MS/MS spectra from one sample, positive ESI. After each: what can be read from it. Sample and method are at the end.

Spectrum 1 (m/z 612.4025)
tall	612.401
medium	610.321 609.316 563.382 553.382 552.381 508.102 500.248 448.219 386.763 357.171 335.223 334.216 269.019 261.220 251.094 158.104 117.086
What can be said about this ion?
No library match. No formula scored well. Precursor loses C2H4O2 to 552.381. RT 509 s.

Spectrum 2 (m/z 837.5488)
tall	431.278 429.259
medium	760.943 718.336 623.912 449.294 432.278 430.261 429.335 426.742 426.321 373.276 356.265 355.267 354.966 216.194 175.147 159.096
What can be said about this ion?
A weak lead: PS 40:6, C46H78NO10P, [M+H]+. The selected precursor is its M+1 isotope peak. Estimated probability 0.54. RT 335 s.

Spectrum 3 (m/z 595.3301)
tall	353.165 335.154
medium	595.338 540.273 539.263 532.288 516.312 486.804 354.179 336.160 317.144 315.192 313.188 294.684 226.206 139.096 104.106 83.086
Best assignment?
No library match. No formula scored well. By mass alone: 104.106 C5H14NO+, 83.086 C6H11+. RT 397 s.

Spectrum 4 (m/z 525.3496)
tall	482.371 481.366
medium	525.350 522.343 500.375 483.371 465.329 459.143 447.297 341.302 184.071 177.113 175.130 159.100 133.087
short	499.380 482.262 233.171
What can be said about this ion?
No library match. No formula scored well. Precursor loses C2H4O2 to 465.329. RT 466 s.

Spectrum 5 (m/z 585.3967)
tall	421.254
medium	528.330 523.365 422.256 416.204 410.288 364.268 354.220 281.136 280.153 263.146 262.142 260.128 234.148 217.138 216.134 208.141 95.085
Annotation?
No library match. No formula scored well. By mass alone: 95.085 C7H11+. RT 533 s.

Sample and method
Sample origin: Mus musculus
Acquired on: maXis
Method: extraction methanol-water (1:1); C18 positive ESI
Extract: methanol-water (1:1)
Genotype: specific pathogen free
Health: healthy
Sex: female
Title: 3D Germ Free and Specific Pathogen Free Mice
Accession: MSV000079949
